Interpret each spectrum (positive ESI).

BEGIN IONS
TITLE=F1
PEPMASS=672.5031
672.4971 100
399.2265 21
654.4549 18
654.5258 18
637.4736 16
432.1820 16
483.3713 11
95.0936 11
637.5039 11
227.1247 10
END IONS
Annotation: Not annotated. Retention 9.5 min.

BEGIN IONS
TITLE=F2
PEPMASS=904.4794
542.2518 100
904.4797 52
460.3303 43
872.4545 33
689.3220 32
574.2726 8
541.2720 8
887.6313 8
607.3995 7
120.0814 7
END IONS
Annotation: Precursor loses CH4O to 872.4545. Fragments with one fitting formula: 120.0814 C8H10N+. Retention 9.5 min.

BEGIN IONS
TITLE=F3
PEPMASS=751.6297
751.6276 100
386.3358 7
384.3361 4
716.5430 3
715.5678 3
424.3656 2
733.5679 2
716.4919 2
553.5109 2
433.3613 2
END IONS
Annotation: Ion formula probably C46H84N2NaO4+. Another ion of the same compound would help confirm this. Retention 9.5 min.

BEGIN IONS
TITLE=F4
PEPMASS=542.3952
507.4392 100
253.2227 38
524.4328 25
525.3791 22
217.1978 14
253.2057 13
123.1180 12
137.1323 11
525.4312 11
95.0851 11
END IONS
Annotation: Fragments with one fitting formula: 137.1323 C10H17+, 95.0851 C7H11+. Retention 9.7 min.

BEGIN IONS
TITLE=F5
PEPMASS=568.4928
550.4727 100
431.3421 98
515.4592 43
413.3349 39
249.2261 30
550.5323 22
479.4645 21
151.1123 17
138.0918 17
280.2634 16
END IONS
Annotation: Ion formula probably C34H66NO5+. Retention 9.7 min.

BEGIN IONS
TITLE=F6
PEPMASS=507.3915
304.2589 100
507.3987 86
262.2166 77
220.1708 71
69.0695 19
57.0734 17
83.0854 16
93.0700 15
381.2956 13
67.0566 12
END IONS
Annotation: Fragments with one fitting formula: 93.0700 C7H9+, 83.0854 C6H11+, 69.0695 C5H9+. Retention 9.8 min.

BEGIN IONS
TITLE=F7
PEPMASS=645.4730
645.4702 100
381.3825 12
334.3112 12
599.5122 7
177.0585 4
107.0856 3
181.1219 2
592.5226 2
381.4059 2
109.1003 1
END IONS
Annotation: Ion formula probably C37H66NaO7+. Another ion of the same compound would help confirm this. Retention 9.9 min.

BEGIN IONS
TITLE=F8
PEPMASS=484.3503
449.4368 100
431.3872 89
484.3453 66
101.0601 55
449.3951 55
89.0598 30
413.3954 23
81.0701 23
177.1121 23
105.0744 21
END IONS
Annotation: Fragments with one fitting formula: 101.0601 C5H9O2+, 89.0598 C4H9O2+, 81.0701 C6H9+. Commonly read as 89.0598 (polyethylene glycol unit), though other structures fit. Retention 9.9 min.

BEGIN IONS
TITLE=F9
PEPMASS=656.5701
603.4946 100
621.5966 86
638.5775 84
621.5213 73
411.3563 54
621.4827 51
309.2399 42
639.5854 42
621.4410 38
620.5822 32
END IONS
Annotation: Not annotated. Retention 9.9 min.

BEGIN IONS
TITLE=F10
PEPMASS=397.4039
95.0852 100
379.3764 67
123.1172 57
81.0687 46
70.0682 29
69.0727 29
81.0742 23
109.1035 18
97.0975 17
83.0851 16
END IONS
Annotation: C26H53O2+; most likely C26H52O2 as [M+H]+. No structure assigned. Retention 9.9 min.

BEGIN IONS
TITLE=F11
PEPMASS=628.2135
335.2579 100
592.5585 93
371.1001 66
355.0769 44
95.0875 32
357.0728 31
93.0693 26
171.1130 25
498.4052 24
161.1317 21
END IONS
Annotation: Fragments with one fitting formula: 161.1317 C12H17+, 93.0693 C7H9+. Retention 10.1 min.

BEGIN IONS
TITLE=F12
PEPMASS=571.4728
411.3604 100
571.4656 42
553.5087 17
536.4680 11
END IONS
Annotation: Formula candidates: C37H63O4+, score 0.45. Retention 10.2 min.

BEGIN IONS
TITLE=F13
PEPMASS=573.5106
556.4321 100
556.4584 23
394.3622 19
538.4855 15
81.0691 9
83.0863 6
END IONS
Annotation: Fragments with one fitting formula: 83.0863 C6H11+, 81.0691 C6H9+. Retention 10.2 min.

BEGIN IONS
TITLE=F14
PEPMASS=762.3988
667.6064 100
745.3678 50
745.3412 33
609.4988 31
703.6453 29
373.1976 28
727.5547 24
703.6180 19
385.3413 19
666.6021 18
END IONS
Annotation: No annotation. Retention 10.3 min.

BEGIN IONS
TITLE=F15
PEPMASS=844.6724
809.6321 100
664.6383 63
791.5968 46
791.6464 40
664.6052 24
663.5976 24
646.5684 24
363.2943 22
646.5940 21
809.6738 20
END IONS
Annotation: Precursor loses H2O + NH3 to 809.6321, C6H12O6 to 664.6052. Retention 10.3 min.

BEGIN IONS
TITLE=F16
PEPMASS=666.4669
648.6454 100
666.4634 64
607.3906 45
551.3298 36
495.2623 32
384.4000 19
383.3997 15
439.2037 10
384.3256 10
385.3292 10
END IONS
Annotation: Precursor loses C3H9N to 607.3906. Retention 10.4 min.

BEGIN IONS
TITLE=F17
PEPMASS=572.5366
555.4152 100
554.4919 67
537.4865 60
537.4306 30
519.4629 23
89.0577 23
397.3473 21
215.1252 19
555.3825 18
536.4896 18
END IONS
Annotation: Unknown. Retention 10.4 min.

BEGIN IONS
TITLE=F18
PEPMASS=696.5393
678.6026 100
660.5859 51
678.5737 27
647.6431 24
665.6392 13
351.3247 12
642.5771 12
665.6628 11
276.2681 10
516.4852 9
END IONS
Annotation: Ion formula probably C40H74NO8+. Some main peaks are unassigned, so the spectrum may be mixed. Retention 10.5 min.

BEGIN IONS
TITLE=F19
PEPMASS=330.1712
133.0658 100 C9H9O+ (C10H15NO3 lost)
105.0711 92
107.0511 62
163.0762 51 C10H11O2+ (C9H13NO2 lost)
121.0653 34 C8H9O+
189.0928 24
91.0555 23
330.1705 21 C19H24NO4+ precursor
159.0813 20 C11H11O+ (C8H13NO3 lost)
131.0501 18 C9H7O+ (C10H17NO3 lost)
END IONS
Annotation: Tentatively c1cc(OCC2CO2)ccc1Cc1ccc(OCC2CO2)cc1 or a related isomer (C19H20O4, [M+NH4]+). (p = 0.56). Retention 10.6 min.
Ranked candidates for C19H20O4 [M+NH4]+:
  c1cc(OCC2CO2)ccc1Cc1ccc(OCC2CO2)cc1 30%
  c1ccc(OCC2CO2)c(Cc2ccccc2OCC2CO2)c1 12%
  c1ccc(OCC2CO2)c(Cc2ccc(OCC3CO3)cc2)c1 7%
  other 51%

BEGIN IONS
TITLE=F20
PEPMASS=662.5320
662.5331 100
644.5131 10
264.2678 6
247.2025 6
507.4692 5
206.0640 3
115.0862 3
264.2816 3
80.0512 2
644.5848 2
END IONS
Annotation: Fragments with one fitting formula: 115.0862 C5H11N2O+. Retention 10.8 min.

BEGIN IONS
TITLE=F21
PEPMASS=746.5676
665.5954 100
701.6150 57
384.3251 40 C26H42NO+
401.3501 37
683.6077 23
746.5741 16 C41H81NO8P+ precursor
693.6276 9
665.6410 7
184.0705 6
711.6339 5
END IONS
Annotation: Likely the lipid PC 33:1 (C41H80NO8P, [M+H]+). (p = 0.75). Retention 10.8 min.

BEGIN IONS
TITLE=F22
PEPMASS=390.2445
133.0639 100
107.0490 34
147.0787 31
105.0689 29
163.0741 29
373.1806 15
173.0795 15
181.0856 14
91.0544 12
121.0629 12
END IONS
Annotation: Fragments with one fitting formula: 91.0544 C7H7+. Retention 10.9 min.

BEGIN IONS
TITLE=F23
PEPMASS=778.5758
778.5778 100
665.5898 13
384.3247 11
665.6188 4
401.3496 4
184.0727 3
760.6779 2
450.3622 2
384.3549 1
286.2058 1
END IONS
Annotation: Ion formula probably C43H81NNaO9+. Another ion of the same compound would help confirm this. Retention 11.2 min.

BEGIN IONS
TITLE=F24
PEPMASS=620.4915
417.3917 100 C25H53O4+
375.3464 64 C22H47O4+
416.3904 59 C25H54NOS+
620.4897 55 C34H70NO6S+ precursor
602.4824 49 C34H68NO5S+ (H2O lost)
333.2982 46 C19H41O4+
334.2391 39
578.5357 34
602.5212 22
374.3499 20
END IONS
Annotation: Ion formula probably C34H70NO6S+. Class: Fatty Acyls. (p = 0.53). Retention 11.6 min.
Ranked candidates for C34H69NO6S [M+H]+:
  Sulfobacin A, CC(C)CCCCCCCCCCCC(O)CC(=O)NC(CS(=O)(=O)O)C(O)CCCCCCCCCCCC(C)C 46%
  other 54%

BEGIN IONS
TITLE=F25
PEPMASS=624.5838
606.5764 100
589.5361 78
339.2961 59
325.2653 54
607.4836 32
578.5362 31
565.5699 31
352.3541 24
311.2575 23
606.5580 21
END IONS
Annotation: Ion formula probably C39H79NO2P+. Retention 11.6 min.

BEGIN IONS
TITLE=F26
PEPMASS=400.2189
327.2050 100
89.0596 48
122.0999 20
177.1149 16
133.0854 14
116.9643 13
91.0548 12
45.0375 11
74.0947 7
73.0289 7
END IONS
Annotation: Fragments with one fitting formula: 91.0548 C7H7+, 89.0596 C4H9O2+, 73.0289 C3H5O2+. Commonly read as 89.0596 (polyethylene glycol unit), though other structures fit. Retention 11.7 min.

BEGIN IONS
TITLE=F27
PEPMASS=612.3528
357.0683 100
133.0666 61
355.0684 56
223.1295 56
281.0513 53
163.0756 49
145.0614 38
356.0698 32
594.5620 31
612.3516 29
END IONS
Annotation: No annotation. Retention 11.7 min.

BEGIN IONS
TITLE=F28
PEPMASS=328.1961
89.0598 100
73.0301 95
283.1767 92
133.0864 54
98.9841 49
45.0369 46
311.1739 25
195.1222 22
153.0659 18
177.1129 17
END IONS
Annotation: Fragments with one fitting formula: 133.0864 C6H13O3+, 89.0598 C4H9O2+. Commonly read as 133.0864 (polyethylene glycol unit), 89.0598 (polyethylene glycol unit), though other structures fit. Retention 11.7 min.

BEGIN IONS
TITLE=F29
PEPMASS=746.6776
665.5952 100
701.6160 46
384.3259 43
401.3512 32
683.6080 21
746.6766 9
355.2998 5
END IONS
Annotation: Formula candidates: C44H93NO5P+, score 0.17. Retention 11.7 min.

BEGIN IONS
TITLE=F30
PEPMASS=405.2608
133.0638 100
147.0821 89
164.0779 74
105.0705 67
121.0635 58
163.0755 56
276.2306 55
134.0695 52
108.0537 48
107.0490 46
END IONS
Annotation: Fragments with one fitting formula: 105.0705 C8H9+. Retention 11.8 min.

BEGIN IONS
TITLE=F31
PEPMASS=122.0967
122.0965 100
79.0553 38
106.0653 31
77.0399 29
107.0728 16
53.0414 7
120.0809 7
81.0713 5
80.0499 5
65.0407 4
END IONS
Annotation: Ion formula probably C8H12N+. The call may need more than this one scan. Retention 11.8 min.

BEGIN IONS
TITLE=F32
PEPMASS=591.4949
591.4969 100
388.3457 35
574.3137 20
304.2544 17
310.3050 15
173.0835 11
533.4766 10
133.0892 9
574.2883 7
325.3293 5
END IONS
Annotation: Ion formula probably C35H68NaO5+. Another ion of the same compound would help confirm this. Retention 11.8 min.

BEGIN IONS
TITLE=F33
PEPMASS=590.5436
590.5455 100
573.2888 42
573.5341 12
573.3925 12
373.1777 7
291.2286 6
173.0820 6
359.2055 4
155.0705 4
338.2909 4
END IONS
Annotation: Ion formula probably C36H73NNaO3+. Another ion of the same compound would help confirm this. Retention 11.9 min.

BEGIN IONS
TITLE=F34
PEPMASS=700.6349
665.5935 100 C44H77N2O2+ (H2O + NH3 lost)
384.3243 52
401.3534 34 C26H45N2O+
381.3825 29 C24H49N2O+
683.6054 28 C44H79N2O3+ (NH3 lost)
645.6282 15 C42H81N2O2+ (C2HNO lost)
664.5834 13
682.6157 11
700.6425 11 C44H82N3O3+ precursor
386.3426 8 C26H44NO+
END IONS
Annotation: Ion formula probably C44H82N3O3+. (p = 0.54). Retention 12.0 min.

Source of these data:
Source given for the study: unidentified soil organisms
Acquired on: TripleTOF 5600
Study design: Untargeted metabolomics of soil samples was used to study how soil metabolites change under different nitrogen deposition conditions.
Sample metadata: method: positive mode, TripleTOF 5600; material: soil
Dataset: Nitrogen deposition soil samples
Accession: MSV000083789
